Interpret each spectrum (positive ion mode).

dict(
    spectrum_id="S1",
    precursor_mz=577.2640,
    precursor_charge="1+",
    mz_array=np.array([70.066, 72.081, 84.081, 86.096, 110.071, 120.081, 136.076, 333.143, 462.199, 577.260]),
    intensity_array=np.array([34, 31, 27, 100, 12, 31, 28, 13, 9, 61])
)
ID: Fragments with one fitting formula: 136.076 C8H10NO+, 120.081 C8H10N+, 110.071 C5H8N3+, 86.096 C5H12N+, 84.081 C5H10N+, 72.081 C4H10N+, 70.066 C4H8N+. Elutes at 4.3 min.

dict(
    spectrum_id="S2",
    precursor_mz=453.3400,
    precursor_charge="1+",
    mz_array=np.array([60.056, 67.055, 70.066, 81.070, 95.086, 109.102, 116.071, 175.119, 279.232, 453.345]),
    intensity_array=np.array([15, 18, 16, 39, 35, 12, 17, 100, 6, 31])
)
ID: Fragments with one fitting formula: 116.071 C5H10NO2+, 109.102 C8H13+, 95.086 C7H11+, 81.070 C6H9+, 70.066 C4H8N+, 67.055 C5H7+. Elutes at 4.3 min.

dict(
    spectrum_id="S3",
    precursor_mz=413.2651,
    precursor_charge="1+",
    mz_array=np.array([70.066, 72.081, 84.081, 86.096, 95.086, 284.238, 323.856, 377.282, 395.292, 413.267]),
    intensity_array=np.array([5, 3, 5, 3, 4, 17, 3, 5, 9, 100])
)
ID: Fragments with one fitting formula: 95.086 C7H11+, 86.096 C5H12N+, 84.081 C5H10N+, 72.081 C4H10N+, 70.066 C4H8N+. Elutes at 4.4 min.

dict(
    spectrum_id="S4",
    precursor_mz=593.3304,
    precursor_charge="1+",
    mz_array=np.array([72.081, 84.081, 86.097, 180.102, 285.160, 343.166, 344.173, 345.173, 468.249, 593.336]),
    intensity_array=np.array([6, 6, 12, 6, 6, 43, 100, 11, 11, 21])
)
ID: Likely formula C33H44N4O6 ([M+H]+, ion C33H45N4O6+). Estimated probability 0.74. Elutes at 4.4 min.
Possible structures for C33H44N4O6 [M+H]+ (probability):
  CCC1=C(C)C(Cc2[nH]c(C=C3N=C(CC4NC(=O)C(C)C4CC)C(C)=C3CCC(=O)O)c(CCC(=O)O)c2C)NC1=O (in silico), p=0.16
  none of these, p=0.84
Peaks:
  593.336 C33H45N4O6+ precursor
  468.249 C26H34N3O5+ loss of C7H11NO
  344.173 C19H24N2O4+•
  343.166 C19H23N2O4+
  285.160 C17H21N2O2+
  180.102 C10H14NO2+
  86.097 C5H12N+
  84.081 C5H10N+
  72.081 C4H10N+

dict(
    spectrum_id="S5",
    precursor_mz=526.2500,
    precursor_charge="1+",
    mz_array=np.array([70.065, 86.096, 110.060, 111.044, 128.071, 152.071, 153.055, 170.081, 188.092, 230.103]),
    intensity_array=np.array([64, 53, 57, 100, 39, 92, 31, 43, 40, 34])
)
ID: Formula candidates: C22H40NO13+, score 0.82. Under C22H40NO13+: assigned ions: 230.103 C10H16NO5+, 188.092 C8H14NO4+, 170.081 C8H12NO3+, 153.055 C8H9O3+, 152.071 C8H10NO2+, 111.044 C6H7O2+. Elutes at 4.4 min.

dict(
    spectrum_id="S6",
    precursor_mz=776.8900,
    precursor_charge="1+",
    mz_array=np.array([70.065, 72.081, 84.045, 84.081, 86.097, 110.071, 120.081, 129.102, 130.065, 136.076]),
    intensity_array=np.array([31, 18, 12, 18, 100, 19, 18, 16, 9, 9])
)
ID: Fragments with one fitting formula: 136.076 C8H10NO+, 130.065 C9H8N+, 129.102 C6H13N2O+, 120.081 C8H10N+, 110.071 C5H8N3+, 86.097 C5H12N+, 84.081 C5H10N+, 84.045 C4H6NO+, 72.081 C4H10N+, 70.065 C4H8N+. Elutes at 4.4 min.

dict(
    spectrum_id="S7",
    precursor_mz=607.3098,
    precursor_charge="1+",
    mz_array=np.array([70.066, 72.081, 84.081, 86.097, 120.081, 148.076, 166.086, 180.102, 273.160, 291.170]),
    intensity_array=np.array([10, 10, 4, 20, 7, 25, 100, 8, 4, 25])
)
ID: Best ion formula, uncertain: C33H43N4O7+. A better scan would help confirm this. Estimated probability 0.76. Elutes at 4.4 min.
Peaks:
  291.170 C16H23N2O3+
  273.160 C16H21N2O2+
  180.102 C10H14NO2+
  166.086 C9H12NO2+
  148.076 C9H10NO+
  120.081 C8H10N+
  86.097 C5H12N+
  84.081 C5H10N+
  72.081 C4H10N+
  70.066 C4H8N+

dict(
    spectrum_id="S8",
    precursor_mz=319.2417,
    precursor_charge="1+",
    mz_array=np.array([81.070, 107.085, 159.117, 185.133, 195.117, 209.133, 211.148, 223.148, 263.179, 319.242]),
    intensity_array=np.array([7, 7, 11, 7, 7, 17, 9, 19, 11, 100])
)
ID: Best ion formula, uncertain: C24H31+. A better scan would help confirm this. Estimated probability 0.74. Elutes at 4.5 min.
Peaks:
  319.242 C24H31+ precursor
  263.179 C20H23+ loss of C4H8
  223.148 C17H19+ loss of C7H12
  211.148 C16H19+ loss of C8H12
  209.133 C16H17+ loss of C8H14
  195.117 C15H15+ loss of C9H16
  185.133 C14H17+ loss of C10H14
  159.117 C12H15+ loss of C12H16
  107.085 C8H11+
  81.070 C6H9+

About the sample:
Species: Mus musculus
Instrument: Q Exactive
Preparation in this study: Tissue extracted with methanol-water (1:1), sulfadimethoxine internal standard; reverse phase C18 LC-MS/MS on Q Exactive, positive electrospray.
Sample metadata: method: reverse phase C18, positive ESI, Q Exactive; material: caecum; extract: methanol-water (1:1)
Project: ABX 3D Mouse Plates 1-16
